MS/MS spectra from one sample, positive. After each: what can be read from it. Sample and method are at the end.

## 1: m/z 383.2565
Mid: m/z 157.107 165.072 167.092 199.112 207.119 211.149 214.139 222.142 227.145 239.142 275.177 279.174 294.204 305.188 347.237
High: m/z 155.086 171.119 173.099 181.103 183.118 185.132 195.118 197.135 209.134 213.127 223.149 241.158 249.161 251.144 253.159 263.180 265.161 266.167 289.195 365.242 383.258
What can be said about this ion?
Tentative composition C25H35O3+. Estimated probability 0.69. RT 311 s.
Assigned peaks: 383.258: precursor; 347.237: C25H31O+ (2 H2O lost); 289.195: C22H25+ (C3H10O3 lost); 279.174: C20H23O+; 266.167: C19H22O+•; 265.161: C19H21O+; 263.180: C20H23+; 253.159: C18H21O+; 251.144: C18H19O+; 227.145: C16H19O+; 223.149: C17H19+; 222.142: C17H18+•; 213.127: C15H17O+; 211.149: C16H19+; 209.134: C16H17+; 207.119: C16H15+; 199.112: C14H15O+; 195.118: C15H15+; 185.132: C14H17+; 183.118: C14H15+; 181.103: C14H13+; 171.119: C13H15+; 155.086: C12H11+

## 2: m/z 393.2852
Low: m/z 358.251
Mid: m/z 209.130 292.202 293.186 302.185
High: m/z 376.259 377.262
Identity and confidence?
Tentatively CC(C)(C)C(=O)Nc1cc(NC(=O)C(C)(C)C)cc(NC(=O)C(C)(C)C)c1 (C21H33N3O3, [M+NH4]+). Class: Benzene and substituted derivatives. Estimated probability 0.67. RT 314 s.
Assigned peaks: 376.259: C21H34N3O3+ (NH3 lost); 358.251: C21H32N3O2+ (H2O + NH3 lost); 293.186: C16H25N2O3+; 292.202: C16H26N3O2+; 209.130: C11H17N2O2+
Ranked candidates for C21H33N3O3 [M+NH4]+: 0.67 CC(C)(C)C(=O)Nc1cc(NC(=O)C(C)(C)C)cc(NC(=O)C(C)(C)C)c1; 0.05 N-[3,5-bis(2-methylbutanoylamino)phenyl]-2-methylbutanamide, CCC(C)C(=O)Nc1cc(NC(=O)C(C)CC)cc(NC(=O)C(C)CC)c1; 0.28 other

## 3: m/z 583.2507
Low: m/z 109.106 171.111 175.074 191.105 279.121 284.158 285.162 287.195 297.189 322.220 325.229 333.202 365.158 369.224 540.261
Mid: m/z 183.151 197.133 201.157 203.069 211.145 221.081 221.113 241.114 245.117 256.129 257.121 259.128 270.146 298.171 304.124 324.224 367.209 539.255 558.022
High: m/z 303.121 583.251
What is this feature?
Tentative composition C30H40NaO10+. Estimated probability 0.83. RT 318 s.
Assigned peaks: 583.251: precursor; 365.158: C17H26NaO7+; 284.158: C22H20+•; 279.121: C13H20NaO5+; 203.069: C10H12NaO3+; 197.133: C15H17+; 191.105: C10H16NaO2+; 175.074: C9H12NaO2+

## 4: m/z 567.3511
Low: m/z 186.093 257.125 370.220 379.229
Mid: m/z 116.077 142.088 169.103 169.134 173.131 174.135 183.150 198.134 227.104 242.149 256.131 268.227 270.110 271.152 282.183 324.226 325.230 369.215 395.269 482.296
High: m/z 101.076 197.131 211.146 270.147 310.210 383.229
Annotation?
By mass alone: 169.103 C13H13+, 142.088 C7H12NO2+. No formula scored well. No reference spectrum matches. RT 331 s.

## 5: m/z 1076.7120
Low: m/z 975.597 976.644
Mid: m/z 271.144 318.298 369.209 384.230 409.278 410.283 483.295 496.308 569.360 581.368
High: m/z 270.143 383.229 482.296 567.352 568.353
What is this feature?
Tentative composition C53H94N11O12+. Estimated probability 0.54. RT 331 s.
Assigned peaks: 975.597: C47H79N10O12+; 318.298: C14H36N7O+

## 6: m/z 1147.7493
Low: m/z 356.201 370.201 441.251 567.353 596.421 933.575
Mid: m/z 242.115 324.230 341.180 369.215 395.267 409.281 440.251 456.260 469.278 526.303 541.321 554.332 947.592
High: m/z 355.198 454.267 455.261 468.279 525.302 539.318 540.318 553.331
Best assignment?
Tentative composition C56H99N12O13+. A better scan would help confirm this. Some main peaks are unassigned, so the spectrum may be mixed. RT 333 s.

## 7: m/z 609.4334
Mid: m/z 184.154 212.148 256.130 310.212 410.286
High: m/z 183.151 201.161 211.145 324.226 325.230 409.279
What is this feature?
C31H57N6O6+; most likely C31H56N6O6 as [M+H]+. No structure assigned. Estimated probability 0.82. RT 335 s.
Assigned peaks: 409.279: C16H37N6O6+; 324.226: C12H30N5O5+; 256.130: C11H18N3O4+; 211.145: C11H19N2O2+; 201.161: C10H21N2O2+; 183.151: C10H19N2O+
Ranked candidates for C31H56N6O6 [M+H]+: 0.13 CCC(C)C(NC(=O)C1CCCN1)C(=O)NC(CC(C)C)C(=O)NC(C)(C)C(=O)N1CCCC1C(=O)NC(CO)C(C)C; 0.87 other

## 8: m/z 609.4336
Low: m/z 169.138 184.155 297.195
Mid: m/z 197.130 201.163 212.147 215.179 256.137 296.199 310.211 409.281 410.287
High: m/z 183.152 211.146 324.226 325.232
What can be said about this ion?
C31H57N6O6+; most likely C31H56N6O6 as [M+H]+. No structure assigned. Estimated probability 0.80. RT 336 s.
Assigned peaks: 324.226: C12H30N5O5+; 310.211: C11H28N5O5+; 297.195: C14H25N4O3+; 296.199: C15H26N3O3+; 215.179: C16H23+; 211.146: C11H19N2O2+; 197.130: C10H17N2O2+; 183.152: C10H19N2O+
Ranked candidates for C31H56N6O6 [M+H]+: 0.12 CCC(C)C(NC(=O)C1CCCN1)C(=O)NC(CC(C)C)C(=O)NC(C)(C)C(=O)N1CCCC1C(=O)NC(CO)C(C)C; 0.88 other

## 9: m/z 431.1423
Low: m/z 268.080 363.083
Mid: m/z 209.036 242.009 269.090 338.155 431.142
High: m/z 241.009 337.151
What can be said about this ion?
Tentative composition C20H28N2NaO3S2+. RT 339 s.

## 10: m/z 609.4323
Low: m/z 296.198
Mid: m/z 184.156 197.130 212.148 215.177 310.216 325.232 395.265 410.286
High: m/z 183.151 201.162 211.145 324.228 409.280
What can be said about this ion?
C31H57N6O6+; most likely C31H56N6O6 as [M+H]+. No structure assigned. Estimated probability 0.82. RT 339 s.
Assigned peaks: 296.198: C15H26N3O3+; 215.177: C11H23N2O2+; 211.145: C11H19N2O2+; 201.162: C10H21N2O2+; 197.130: C10H17N2O2+; 183.151: C10H19N2O+
Ranked candidates for C31H56N6O6 [M+H]+: 0.13 CCC(C)C(NC(=O)C1CCCN1)C(=O)NC(CC(C)C)C(=O)NC(C)(C)C(=O)N1CCCC1C(=O)NC(CO)C(C)C; 0.87 other

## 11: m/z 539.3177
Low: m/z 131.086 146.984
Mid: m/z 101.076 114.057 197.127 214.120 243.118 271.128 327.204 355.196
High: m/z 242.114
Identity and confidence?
Tentative composition C25H43N6O7+. Estimated probability 0.51. RT 346 s.
Assigned peaks: 355.196: C11H27N6O7+; 327.204: C15H27N4O4+; 271.128: C7H19N4O7+; 242.114: C10H16N3O4+; 214.120: C9H16N3O3+; 131.086: C10H11+

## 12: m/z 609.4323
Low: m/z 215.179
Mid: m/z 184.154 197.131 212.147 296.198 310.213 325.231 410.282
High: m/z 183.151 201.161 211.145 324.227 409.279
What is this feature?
C31H57N6O6+; most likely C31H56N6O6 as [M+H]+. No structure assigned. Estimated probability 0.82. RT 347 s.
Assigned peaks: 409.279: C16H37N6O6+; 310.213: C16H28N3O3+; 296.198: C15H26N3O3+; 211.145: C11H19N2O2+; 201.161: C10H21N2O2+; 183.151: C10H19N2O+
Ranked candidates for C31H56N6O6 [M+H]+: 0.13 CCC(C)C(NC(=O)C1CCCN1)C(=O)NC(CC(C)C)C(=O)NC(C)(C)C(=O)N1CCCC1C(=O)NC(CO)C(C)C; 0.87 other

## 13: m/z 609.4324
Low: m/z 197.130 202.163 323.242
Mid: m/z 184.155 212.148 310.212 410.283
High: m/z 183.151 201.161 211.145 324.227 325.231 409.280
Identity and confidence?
C31H57N6O6+; most likely C31H56N6O6 as [M+H]+. No structure assigned. Estimated probability 0.82. RT 350 s.
Assigned peaks: 409.280: C16H37N6O6+; 324.227: C12H30N5O5+; 211.145: C11H19N2O2+; 201.161: C10H21N2O2+; 197.130: C10H17N2O2+; 183.151: C10H19N2O+
Ranked candidates for C31H56N6O6 [M+H]+: 0.13 CCC(C)C(NC(=O)C1CCCN1)C(=O)NC(CC(C)C)C(=O)NC(C)(C)C(=O)N1CCCC1C(=O)NC(CO)C(C)C; 0.87 other

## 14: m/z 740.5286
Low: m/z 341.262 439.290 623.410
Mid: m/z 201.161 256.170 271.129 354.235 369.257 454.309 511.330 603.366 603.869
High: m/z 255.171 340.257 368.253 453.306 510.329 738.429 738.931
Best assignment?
C37H70N7O8+; most likely C37H69N7O8 as [M+H]+. No structure assigned. RT 353 s.

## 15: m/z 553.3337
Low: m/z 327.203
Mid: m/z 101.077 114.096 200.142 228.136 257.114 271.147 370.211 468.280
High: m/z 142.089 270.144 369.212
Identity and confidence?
Tentative composition C26H45N6O7+. A better scan would help confirm this. Estimated probability 0.79. RT 357 s.
Assigned peaks: 370.211: C16H28N5O5+; 369.212: C12H29N6O7+; 228.136: C10H18N3O3+

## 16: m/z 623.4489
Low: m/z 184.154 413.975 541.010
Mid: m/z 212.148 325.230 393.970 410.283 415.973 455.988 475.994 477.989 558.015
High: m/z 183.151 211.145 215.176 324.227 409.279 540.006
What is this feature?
[M+H]+ of C32H58N6O6; a weak lead is CCC(C)C(NC(=O)C1CCCN1)C(=O)NC(CC(C)C)C(=O)NC(C)(C)C(=O)N1CCCC1C(=O)NC(CO)CC(C)C or something close to it. Estimated probability 0.50. RT 358 s.
Assigned peaks: 409.279: C16H37N6O6+; 324.227: C12H30N5O5+; 215.176: C11H23N2O2+; 211.145: C11H19N2O2+; 183.151: C10H19N2O+
Ranked candidates for C32H58N6O6 [M+H]+: 0.20 CCC(C)C(NC(=O)C1CCCN1)C(=O)NC(CC(C)C)C(=O)NC(C)(C)C(=O)N1CCCC1C(=O)NC(CO)CC(C)C; 0.80 other

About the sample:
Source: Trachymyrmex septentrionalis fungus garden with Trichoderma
Mass spectrometer: impact
Preparation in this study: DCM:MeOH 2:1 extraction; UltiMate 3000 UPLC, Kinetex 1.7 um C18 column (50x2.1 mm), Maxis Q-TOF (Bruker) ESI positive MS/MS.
This injection: treatment: Trichoderma sp. JKS1884; extract: dichloromethane-methanol 2:1; material: fungus garden
Dataset: Trachymyrmex septentrionalis fungus garden colonized with Trichoderma sp JKS1879 JKS1921 and JKS1884
